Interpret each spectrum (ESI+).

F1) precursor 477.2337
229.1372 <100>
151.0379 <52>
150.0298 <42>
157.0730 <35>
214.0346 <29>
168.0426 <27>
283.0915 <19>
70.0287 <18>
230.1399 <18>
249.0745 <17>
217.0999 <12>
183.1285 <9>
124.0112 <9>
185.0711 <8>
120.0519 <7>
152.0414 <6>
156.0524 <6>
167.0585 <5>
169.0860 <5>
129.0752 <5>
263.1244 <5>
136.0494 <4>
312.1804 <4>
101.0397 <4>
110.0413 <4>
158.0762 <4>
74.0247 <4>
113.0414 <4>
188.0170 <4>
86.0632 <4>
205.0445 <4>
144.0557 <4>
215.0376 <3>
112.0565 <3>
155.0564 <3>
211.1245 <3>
Low-mass fragments fit 150.0298 C6H4N3O2+, 70.0287 C3H4NO+. Observed at 1.7 min.

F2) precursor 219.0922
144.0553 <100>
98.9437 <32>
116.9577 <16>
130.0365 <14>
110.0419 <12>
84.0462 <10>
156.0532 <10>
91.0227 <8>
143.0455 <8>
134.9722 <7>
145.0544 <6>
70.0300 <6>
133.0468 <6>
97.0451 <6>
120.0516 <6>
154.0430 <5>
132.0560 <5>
Likely inorganic or metal-containing ion. A better scan would help confirm this. (p = 0.78). Observed at 1.7 min.

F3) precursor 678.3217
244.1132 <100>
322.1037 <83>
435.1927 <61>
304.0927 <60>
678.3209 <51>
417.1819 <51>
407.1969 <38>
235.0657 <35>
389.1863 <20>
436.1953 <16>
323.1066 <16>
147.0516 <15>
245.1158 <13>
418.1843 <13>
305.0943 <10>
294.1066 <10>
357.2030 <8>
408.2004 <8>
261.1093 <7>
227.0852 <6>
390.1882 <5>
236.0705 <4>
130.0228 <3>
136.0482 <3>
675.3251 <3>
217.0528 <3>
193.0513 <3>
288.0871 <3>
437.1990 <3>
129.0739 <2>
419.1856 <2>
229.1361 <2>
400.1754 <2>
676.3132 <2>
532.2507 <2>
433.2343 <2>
Formula candidates: C37H48N3O7S+ (93% of fragment height). Observed at 1.7 min.

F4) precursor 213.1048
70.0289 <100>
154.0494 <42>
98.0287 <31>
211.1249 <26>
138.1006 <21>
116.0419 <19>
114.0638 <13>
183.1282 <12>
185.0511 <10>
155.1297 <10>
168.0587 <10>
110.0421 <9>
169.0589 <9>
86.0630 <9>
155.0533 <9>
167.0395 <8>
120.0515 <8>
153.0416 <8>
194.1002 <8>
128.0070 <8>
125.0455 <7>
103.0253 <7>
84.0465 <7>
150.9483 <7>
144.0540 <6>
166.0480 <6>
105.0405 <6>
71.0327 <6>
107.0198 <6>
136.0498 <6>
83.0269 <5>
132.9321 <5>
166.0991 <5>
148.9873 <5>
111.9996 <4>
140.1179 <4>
Low-mass fragments fit 70.0289 C3H4NO+. Observed at 1.9 min.

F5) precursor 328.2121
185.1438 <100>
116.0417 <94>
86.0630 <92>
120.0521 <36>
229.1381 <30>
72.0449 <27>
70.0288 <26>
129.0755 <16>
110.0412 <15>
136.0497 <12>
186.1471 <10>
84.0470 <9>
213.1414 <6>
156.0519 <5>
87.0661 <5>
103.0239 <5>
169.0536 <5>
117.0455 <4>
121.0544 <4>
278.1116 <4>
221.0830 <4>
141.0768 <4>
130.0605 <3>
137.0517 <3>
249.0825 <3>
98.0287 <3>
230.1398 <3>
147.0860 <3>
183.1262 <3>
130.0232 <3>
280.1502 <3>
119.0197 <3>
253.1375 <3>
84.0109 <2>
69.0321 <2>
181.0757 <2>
Low-mass fragments fit 72.0449 C3H6NO+, 70.0288 C3H4NO+. Observed at 2.0 min.

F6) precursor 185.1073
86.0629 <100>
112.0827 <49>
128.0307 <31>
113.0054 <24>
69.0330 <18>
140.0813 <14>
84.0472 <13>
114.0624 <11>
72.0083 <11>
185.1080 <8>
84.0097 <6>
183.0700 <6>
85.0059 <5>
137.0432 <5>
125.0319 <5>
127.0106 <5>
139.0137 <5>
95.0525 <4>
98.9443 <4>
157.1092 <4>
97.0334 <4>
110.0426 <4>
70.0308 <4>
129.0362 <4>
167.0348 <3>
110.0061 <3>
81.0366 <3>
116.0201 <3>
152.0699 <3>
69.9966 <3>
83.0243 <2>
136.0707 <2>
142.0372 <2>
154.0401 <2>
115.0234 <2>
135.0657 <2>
No confident match or formula. Observed at 2.1 min.

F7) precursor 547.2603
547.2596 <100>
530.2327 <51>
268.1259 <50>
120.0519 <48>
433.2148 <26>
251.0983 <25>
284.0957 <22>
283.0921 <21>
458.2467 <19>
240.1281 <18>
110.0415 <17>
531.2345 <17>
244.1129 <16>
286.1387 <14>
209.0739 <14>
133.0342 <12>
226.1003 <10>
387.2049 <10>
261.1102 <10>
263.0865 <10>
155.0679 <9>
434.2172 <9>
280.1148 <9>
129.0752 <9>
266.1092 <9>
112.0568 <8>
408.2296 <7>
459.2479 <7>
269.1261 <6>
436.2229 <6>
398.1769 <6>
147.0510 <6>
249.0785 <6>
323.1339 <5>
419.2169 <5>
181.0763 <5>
Neutral losses: NH3 to 530.2327. Observed at 1.7 min.

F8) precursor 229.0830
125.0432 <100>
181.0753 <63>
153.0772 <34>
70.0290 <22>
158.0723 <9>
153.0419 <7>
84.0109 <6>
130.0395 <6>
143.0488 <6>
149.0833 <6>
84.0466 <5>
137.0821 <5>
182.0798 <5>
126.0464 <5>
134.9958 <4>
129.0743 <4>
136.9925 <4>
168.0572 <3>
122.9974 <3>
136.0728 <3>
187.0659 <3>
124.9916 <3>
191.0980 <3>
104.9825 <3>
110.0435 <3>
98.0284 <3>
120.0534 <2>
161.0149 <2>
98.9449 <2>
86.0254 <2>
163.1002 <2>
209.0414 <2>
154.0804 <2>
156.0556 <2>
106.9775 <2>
Low-mass fragments fit 137.0821 C6H9N4+, 130.0395 C7H4N3+, 70.0290 C3H4NO+. Observed at 2.0 min.

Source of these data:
Species: Roseomonas sp.
MS platform: impact HD
Preparation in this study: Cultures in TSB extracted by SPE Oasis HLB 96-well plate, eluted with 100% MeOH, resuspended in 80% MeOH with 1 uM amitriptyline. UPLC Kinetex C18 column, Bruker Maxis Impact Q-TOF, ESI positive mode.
Medium: TSB
Extract: SPE HLB, 100% MeOH elution
Material: culture extract of skin isolate
Setting: human skin isolate
Title: Human Skin Microbiome Isolates
Keywords: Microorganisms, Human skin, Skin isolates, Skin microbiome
